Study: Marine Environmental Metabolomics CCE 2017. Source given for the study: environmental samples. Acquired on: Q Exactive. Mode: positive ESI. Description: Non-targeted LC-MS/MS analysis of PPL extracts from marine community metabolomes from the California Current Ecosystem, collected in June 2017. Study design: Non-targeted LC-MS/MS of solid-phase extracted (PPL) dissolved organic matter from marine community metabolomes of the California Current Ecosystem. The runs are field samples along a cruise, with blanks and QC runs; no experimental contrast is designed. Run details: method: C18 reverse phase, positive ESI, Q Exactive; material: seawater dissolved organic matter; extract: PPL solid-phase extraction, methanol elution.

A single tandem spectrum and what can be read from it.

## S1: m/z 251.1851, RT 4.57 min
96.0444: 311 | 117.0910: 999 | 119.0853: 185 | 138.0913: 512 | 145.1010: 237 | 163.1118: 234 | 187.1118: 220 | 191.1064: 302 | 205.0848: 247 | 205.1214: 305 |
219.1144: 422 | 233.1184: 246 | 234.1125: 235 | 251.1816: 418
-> Ion C12H27O5+, likely [M+H]+ of C12H26O5; structure open. Some main peaks are unassigned, so the spectrum may be mixed.
